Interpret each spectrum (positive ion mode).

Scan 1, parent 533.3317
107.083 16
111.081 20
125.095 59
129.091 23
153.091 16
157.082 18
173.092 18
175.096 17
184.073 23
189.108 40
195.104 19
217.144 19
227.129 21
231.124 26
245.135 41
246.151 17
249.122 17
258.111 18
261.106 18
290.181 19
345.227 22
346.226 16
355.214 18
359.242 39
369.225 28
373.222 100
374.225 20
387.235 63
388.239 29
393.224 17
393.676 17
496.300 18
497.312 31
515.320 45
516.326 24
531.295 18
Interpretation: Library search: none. Formula: undetermined. Precursor loses H2O to 515.320. Small ions: 129.091 C7H13O2+. Retention 5.0 min.

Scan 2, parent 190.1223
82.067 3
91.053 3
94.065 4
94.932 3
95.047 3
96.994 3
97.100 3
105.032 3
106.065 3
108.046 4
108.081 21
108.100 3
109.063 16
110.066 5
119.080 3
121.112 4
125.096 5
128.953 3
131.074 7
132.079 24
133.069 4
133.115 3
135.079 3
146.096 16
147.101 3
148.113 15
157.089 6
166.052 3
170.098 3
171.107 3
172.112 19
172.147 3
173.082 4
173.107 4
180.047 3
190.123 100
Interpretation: Ion C12H16NO+, likely [M+H]+ of C12H15NO; structure open. (p = 0.81). Retention 4.5 min.
Chance of each structure for C12H15NO [M+H]+: 4-(3-methylanilino)pent-3-en-2-one, CC(=O)C=C(C)Nc1cccc(C)c1 (0.20); 4-(4-methylanilino)pent-3-en-2-one, CC(=O)C=C(C)Nc1ccc(C)cc1 (0.14); other (0.66)

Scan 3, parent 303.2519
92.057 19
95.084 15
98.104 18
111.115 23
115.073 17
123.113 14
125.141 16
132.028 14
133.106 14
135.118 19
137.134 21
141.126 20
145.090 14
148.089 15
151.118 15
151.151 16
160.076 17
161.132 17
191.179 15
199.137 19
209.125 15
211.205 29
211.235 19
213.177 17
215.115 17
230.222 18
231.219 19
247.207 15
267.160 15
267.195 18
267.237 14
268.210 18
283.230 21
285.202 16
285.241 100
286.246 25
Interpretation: Tentative composition C17H35O4+. Some main peaks are unassigned, so the spectrum may be mixed. Retention 5.4 min.

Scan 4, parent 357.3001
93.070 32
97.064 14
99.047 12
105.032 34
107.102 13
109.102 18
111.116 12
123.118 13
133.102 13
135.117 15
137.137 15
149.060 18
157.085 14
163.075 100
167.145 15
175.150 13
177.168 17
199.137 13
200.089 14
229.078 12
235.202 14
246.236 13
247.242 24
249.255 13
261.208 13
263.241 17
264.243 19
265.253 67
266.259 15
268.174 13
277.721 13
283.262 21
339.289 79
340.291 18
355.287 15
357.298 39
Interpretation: Composition C21H41O4+; not identified further. Retention 5.9 min.

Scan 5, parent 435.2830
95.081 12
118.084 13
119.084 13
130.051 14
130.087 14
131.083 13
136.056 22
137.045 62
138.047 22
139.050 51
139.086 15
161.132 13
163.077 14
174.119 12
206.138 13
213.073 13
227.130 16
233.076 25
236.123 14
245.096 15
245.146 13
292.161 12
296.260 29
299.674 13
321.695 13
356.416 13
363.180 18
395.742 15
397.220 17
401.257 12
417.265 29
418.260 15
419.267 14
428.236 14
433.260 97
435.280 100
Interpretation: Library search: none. Formula: undetermined. Small ions: 161.132 C12H17+, 139.086 C7H11N2O+, 139.050 C6H7N2O2+. Retention 4.9 min.

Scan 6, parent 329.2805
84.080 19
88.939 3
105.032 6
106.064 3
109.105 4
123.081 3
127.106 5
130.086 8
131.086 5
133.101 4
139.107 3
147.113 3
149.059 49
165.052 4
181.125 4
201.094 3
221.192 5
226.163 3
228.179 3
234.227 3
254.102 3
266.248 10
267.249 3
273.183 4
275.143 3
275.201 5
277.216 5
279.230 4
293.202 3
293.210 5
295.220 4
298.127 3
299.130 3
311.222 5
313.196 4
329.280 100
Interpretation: [M+H]+ of C18H36N2O3; a weak lead is Lys-C12:0, CCCCCCCCCCCC(=O)NC(CCCCN)C(=O)O or something close to it. (p = 0.57). Retention 4.7 min.
Chance of each structure for C18H36N2O3 [M+H]+: Lys-C12:0, CCCCCCCCCCCC(=O)NC(CCCCN)C(=O)O (0.09); Lauroyl Lysine, CCCCCCCCCCCC(=O)NCCCCC(N)C(=O)O (0.07); other (0.84)

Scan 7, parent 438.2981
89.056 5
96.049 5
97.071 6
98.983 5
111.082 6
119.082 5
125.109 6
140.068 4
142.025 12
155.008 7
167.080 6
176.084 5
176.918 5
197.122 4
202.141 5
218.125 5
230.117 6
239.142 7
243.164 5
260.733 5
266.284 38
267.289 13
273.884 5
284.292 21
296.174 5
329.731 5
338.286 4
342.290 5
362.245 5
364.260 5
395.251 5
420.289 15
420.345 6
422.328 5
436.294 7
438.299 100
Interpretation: Tentatively the lipid LPE O-16:1 (C21H44NO6P, [M+H]+). Retention 6.2 min.

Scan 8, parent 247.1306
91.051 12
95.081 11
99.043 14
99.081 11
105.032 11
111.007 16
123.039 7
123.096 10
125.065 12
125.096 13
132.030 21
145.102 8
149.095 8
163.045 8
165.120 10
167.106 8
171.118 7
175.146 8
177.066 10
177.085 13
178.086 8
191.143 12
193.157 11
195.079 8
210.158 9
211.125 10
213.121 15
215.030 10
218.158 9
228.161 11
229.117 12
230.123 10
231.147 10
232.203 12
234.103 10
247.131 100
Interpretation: Tentative composition C13H20NaO3+. Retention 4.5 min.

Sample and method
Sample origin: Homo sapiens
Mass spectrometer: maXis
Preparation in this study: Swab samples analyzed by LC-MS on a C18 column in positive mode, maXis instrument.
Method: C18 column, positive mode, maXis
Material: swab, mouth
Title: Surferbiome London
